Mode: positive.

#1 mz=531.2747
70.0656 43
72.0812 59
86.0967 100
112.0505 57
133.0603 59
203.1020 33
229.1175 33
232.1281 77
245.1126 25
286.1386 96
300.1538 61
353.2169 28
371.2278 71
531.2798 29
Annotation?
By mass alone: 112.0505 C4H6N3O+, 86.0967 C5H12N+, 72.0812 C4H10N+, 70.0656 C4H8N+. Possible markers: 86.0967 (leucine or isoleucine immonium), 70.0656 (proline immonium). Observed at 8.0 min.

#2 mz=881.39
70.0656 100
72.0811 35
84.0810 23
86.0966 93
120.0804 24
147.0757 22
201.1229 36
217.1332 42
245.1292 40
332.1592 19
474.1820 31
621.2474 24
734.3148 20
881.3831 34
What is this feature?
By mass alone: 147.0757 C5H11N2O3+, 120.0804 C8H10N+, 86.0966 C5H12N+, 84.0810 C5H10N+, 72.0811 C4H10N+, 70.0656 C4H8N+. Possible markers: 120.0804 (phenylalanine immonium), 86.0966 (leucine or isoleucine immonium), 84.0810 (lysine or pipecolate immonium). Observed at 9.0 min.

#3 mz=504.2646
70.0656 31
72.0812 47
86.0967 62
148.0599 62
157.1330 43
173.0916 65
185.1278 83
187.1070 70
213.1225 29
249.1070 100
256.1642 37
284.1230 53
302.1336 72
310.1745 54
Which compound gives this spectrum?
By mass alone: 173.0916 C7H13N2O3+, 86.0967 C5H12N+, 72.0812 C4H10N+, 70.0656 C4H8N+. Possible markers: 86.0967 (leucine or isoleucine immonium), 70.0656 (proline immonium). Observed at 8.0 min.

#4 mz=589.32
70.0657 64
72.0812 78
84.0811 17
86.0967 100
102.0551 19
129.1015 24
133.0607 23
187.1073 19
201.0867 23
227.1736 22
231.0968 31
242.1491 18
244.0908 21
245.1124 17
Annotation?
By mass alone: 102.0551 C4H8NO2+, 86.0967 C5H12N+, 84.0811 C5H10N+, 72.0812 C4H10N+, 70.0657 C4H8N+. Possible markers: 86.0967 (leucine or isoleucine immonium), 84.0811 (lysine or pipecolate immonium), 70.0657 (proline immonium). Observed at 8.4 min.

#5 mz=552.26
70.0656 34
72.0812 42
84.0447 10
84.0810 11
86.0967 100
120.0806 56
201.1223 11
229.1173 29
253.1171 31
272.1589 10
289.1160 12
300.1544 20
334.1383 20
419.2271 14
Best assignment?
By mass alone: 120.0806 C8H10N+, 86.0967 C5H12N+, 84.0810 C5H10N+, 84.0447 C4H6NO+, 72.0812 C4H10N+, 70.0656 C4H8N+. Possible markers: 120.0806 (phenylalanine immonium), 86.0967 (leucine or isoleucine immonium), 70.0656 (proline immonium). Observed at 9.1 min.

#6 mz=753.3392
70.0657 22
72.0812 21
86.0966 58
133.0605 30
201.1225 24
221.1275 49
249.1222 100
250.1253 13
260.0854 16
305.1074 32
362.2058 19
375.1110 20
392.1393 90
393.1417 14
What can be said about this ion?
By mass alone: 86.0966 C5H12N+, 72.0812 C4H10N+, 70.0657 C4H8N+. Possible markers: 86.0966 (leucine or isoleucine immonium), 70.0657 (proline immonium). Observed at 8.8 min.

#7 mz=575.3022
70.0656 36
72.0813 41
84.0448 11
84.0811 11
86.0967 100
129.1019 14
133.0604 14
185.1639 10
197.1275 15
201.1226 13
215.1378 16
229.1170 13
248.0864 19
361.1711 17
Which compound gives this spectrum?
By mass alone: 86.0967 C5H12N+, 84.0811 C5H10N+, 84.0448 C4H6NO+, 72.0813 C4H10N+, 70.0656 C4H8N+. Possible markers: 86.0967 (leucine or isoleucine immonium), 70.0656 (proline immonium). Observed at 8.7 min.

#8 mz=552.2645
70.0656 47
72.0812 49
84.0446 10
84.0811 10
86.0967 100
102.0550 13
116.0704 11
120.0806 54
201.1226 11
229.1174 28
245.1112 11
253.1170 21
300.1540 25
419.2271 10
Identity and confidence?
By mass alone: 120.0806 C8H10N+, 116.0704 C5H10NO2+, 102.0550 C4H8NO2+, 86.0967 C5H12N+, 84.0811 C5H10N+, 84.0446 C4H6NO+, 72.0812 C4H10N+, 70.0656 C4H8N+. Possible markers: 120.0806 (phenylalanine immonium), 86.0967 (leucine or isoleucine immonium), 70.0656 (proline immonium). Observed at 9.2 min.

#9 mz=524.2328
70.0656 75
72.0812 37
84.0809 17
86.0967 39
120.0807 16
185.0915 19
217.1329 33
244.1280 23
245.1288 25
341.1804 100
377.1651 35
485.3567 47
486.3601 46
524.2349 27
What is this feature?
By mass alone: 120.0807 C8H10N+, 86.0967 C5H12N+, 84.0809 C5H10N+, 72.0812 C4H10N+, 70.0656 C4H8N+. Possible markers: 120.0807 (phenylalanine immonium), 86.0967 (leucine or isoleucine immonium), 84.0809 (lysine or pipecolate immonium). Observed at 8.2 min.

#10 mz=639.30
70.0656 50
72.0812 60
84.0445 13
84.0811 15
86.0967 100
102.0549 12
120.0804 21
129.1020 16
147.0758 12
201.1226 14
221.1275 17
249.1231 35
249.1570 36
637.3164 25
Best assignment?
By mass alone: 147.0758 C5H11N2O3+, 129.1020 C6H13N2O+, 120.0804 C8H10N+, 102.0549 C4H8NO2+, 86.0967 C5H12N+, 84.0811 C5H10N+, 84.0445 C4H6NO+, 72.0812 C4H10N+, 70.0656 C4H8N+. Possible markers: 120.0804 (phenylalanine immonium), 86.0967 (leucine or isoleucine immonium), 70.0656 (proline immonium). Observed at 9.0 min.

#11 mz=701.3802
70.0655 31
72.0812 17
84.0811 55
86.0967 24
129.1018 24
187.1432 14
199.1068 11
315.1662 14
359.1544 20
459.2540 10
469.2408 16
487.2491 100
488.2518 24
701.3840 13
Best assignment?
By mass alone: 86.0967 C5H12N+, 84.0811 C5H10N+, 72.0812 C4H10N+, 70.0655 C4H8N+. Possible markers: 86.0967 (leucine or isoleucine immonium), 84.0811 (lysine or pipecolate immonium), 70.0655 (proline immonium). Observed at 8.4 min.

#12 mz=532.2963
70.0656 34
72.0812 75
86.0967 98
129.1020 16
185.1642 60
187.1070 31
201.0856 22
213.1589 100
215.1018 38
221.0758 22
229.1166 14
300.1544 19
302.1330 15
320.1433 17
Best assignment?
By mass alone: 129.1020 C6H13N2O+, 86.0967 C5H12N+, 72.0812 C4H10N+, 70.0656 C4H8N+. Possible markers: 86.0967 (leucine or isoleucine immonium), 70.0656 (proline immonium). Observed at 8.4 min.

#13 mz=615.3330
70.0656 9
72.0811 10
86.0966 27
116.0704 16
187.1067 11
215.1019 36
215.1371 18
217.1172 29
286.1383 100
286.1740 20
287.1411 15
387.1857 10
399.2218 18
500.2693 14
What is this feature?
By mass alone: 116.0704 C5H10NO2+, 86.0966 C5H12N+, 72.0811 C4H10N+, 70.0656 C4H8N+. Possible markers: 86.0966 (leucine or isoleucine immonium). Observed at 9.0 min.

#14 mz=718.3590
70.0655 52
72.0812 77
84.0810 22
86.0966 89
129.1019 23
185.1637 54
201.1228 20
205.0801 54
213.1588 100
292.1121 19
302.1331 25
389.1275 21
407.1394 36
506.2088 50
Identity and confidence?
By mass alone: 86.0966 C5H12N+, 84.0810 C5H10N+, 72.0812 C4H10N+, 70.0655 C4H8N+. Possible markers: 86.0966 (leucine or isoleucine immonium), 84.0810 (lysine or pipecolate immonium), 70.0655 (proline immonium). Observed at 8.5 min.

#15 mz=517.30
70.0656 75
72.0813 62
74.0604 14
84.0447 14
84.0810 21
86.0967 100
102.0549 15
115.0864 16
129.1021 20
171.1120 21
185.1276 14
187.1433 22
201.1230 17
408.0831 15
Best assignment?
By mass alone: 129.1021 C6H13N2O+, 115.0864 C5H11N2O+, 102.0549 C4H8NO2+, 86.0967 C5H12N+, 84.0810 C5H10N+, 84.0447 C4H6NO+, 74.0604 C3H8NO+, 72.0813 C4H10N+, 70.0656 C4H8N+. Possible markers: 86.0967 (leucine or isoleucine immonium), 84.0810 (lysine or pipecolate immonium), 70.0656 (proline immonium). Observed at 8.3 min.

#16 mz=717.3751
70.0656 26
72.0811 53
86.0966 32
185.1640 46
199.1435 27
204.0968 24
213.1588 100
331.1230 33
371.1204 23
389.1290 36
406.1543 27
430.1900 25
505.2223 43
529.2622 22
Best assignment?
By mass alone: 86.0966 C5H12N+, 72.0811 C4H10N+, 70.0656 C4H8N+. Possible markers: 86.0966 (leucine or isoleucine immonium), 70.0656 (proline immonium). Observed at 8.3 min.

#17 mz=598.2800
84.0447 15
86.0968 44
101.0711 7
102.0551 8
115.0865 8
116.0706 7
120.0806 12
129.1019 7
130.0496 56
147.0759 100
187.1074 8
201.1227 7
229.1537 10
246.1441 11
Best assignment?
By mass alone: 147.0759 C5H11N2O3+, 130.0496 C5H8NO3+, 120.0806 C8H10N+, 116.0706 C5H10NO2+, 115.0865 C5H11N2O+, 102.0551 C4H8NO2+, 101.0711 C4H9N2O+, 86.0968 C5H12N+, 84.0447 C4H6NO+. Possible markers: 86.0968 (leucine or isoleucine immonium), 84.0447 (glutamate or glutamine fragment). Observed at 9.1 min.

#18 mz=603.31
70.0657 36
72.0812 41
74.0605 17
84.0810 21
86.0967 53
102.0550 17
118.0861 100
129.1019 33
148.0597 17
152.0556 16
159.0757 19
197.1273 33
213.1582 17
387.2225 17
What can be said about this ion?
By mass alone: 159.0757 C6H11N2O3+, 118.0861 C5H12NO2+, 102.0550 C4H8NO2+, 86.0967 C5H12N+, 84.0810 C5H10N+, 74.0605 C3H8NO+, 72.0812 C4H10N+, 70.0657 C4H8N+. Possible markers: 86.0967 (leucine or isoleucine immonium), 84.0810 (lysine or pipecolate immonium), 70.0657 (proline immonium). Observed at 8.0 min.

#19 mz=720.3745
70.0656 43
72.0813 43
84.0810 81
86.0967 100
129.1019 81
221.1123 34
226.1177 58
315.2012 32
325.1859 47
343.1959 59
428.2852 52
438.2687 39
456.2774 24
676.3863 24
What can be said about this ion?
By mass alone: 86.0967 C5H12N+, 84.0810 C5H10N+, 72.0813 C4H10N+, 70.0656 C4H8N+. Possible markers: 86.0967 (leucine or isoleucine immonium), 84.0810 (lysine or pipecolate immonium), 70.0656 (proline immonium). Observed at 8.8 min.

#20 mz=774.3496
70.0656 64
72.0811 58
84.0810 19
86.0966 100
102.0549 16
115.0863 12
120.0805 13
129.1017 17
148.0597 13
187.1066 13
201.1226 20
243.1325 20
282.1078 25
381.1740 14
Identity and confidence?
By mass alone: 120.0805 C8H10N+, 115.0863 C5H11N2O+, 102.0549 C4H8NO2+, 86.0966 C5H12N+, 84.0810 C5H10N+, 72.0811 C4H10N+, 70.0656 C4H8N+. Possible markers: 86.0966 (leucine or isoleucine immonium), 84.0810 (lysine or pipecolate immonium), 70.0656 (proline immonium). Observed at 9.0 min.

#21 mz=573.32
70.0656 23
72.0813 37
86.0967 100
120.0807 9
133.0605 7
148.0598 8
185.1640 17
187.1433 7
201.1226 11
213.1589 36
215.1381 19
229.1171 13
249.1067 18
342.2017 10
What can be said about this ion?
By mass alone: 120.0807 C8H10N+, 86.0967 C5H12N+, 72.0813 C4H10N+, 70.0656 C4H8N+. Possible markers: 86.0967 (leucine or isoleucine immonium), 70.0656 (proline immonium). Observed at 9.1 min.

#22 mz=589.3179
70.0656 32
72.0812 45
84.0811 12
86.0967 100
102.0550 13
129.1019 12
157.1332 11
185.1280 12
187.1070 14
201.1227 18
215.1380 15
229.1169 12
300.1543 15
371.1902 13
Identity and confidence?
By mass alone: 157.1332 C8H17N2O+, 102.0550 C4H8NO2+, 86.0967 C5H12N+, 84.0811 C5H10N+, 72.0812 C4H10N+, 70.0656 C4H8N+. Possible markers: 86.0967 (leucine or isoleucine immonium), 70.0656 (proline immonium). Observed at 8.8 min.

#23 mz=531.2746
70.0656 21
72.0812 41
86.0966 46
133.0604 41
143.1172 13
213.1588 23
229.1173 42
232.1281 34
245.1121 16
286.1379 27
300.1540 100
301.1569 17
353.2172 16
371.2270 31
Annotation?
By mass alone: 86.0966 C5H12N+, 72.0812 C4H10N+, 70.0656 C4H8N+. Possible markers: 86.0966 (leucine or isoleucine immonium), 70.0656 (proline immonium). Observed at 8.1 min.

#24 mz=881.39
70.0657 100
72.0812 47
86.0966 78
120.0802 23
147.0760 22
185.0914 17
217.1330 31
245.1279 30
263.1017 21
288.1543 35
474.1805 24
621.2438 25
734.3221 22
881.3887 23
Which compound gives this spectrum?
By mass alone: 147.0760 C5H11N2O3+, 120.0802 C8H10N+, 86.0966 C5H12N+, 72.0812 C4H10N+, 70.0657 C4H8N+. Possible markers: 120.0802 (phenylalanine immonium), 86.0966 (leucine or isoleucine immonium), 70.0657 (proline immonium). Observed at 9.1 min.

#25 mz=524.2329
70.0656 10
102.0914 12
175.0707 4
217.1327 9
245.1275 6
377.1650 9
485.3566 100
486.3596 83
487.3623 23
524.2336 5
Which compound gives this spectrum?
By mass alone: 102.0914 C5H12NO+, 70.0656 C4H8N+. Observed at 8.1 min.

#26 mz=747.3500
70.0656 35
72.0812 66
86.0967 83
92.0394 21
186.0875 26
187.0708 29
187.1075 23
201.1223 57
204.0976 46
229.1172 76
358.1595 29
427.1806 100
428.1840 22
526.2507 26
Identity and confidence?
By mass alone: 86.0967 C5H12N+, 72.0812 C4H10N+, 70.0656 C4H8N+. Possible markers: 86.0967 (leucine or isoleucine immonium), 70.0656 (proline immonium). Observed at 8.6 min.

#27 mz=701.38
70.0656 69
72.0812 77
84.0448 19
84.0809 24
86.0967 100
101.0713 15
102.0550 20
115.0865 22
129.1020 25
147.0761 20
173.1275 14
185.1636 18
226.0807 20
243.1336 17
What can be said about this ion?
By mass alone: 147.0761 C5H11N2O3+, 129.1020 C6H13N2O+, 115.0865 C5H11N2O+, 102.0550 C4H8NO2+, 101.0713 C4H9N2O+, 86.0967 C5H12N+, 84.0809 C5H10N+, 84.0448 C4H6NO+, 72.0812 C4H10N+, 70.0656 C4H8N+. Possible markers: 86.0967 (leucine or isoleucine immonium), 84.0809 (lysine or pipecolate immonium), 84.0448 (glutamate or glutamine fragment). Observed at 8.7 min.

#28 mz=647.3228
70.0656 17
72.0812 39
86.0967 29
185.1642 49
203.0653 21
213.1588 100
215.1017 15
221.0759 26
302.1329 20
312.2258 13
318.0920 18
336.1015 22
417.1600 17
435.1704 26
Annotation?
By mass alone: 86.0967 C5H12N+, 72.0812 C4H10N+, 70.0656 C4H8N+. Possible markers: 86.0967 (leucine or isoleucine immonium), 70.0656 (proline immonium). Observed at 8.3 min.

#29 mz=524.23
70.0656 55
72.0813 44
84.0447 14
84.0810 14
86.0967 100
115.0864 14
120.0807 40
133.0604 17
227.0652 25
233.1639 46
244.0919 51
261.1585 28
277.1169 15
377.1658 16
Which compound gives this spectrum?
By mass alone: 120.0807 C8H10N+, 115.0864 C5H11N2O+, 86.0967 C5H12N+, 84.0810 C5H10N+, 84.0447 C4H6NO+, 72.0813 C4H10N+, 70.0656 C4H8N+. Possible markers: 120.0807 (phenylalanine immonium), 86.0967 (leucine or isoleucine immonium), 70.0656 (proline immonium). Observed at 8.6 min.

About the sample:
Species: Nostoc punctiforme
Acquired on: Q Exactive
Preparation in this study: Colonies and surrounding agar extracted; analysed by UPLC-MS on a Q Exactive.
Sample metadata: strain: ATCC 29133 (PCC 73102); extract: agar surrounding colonies; genotype: pks2 knockout
Dataset: Nostoc punctiforme ATCC 29133
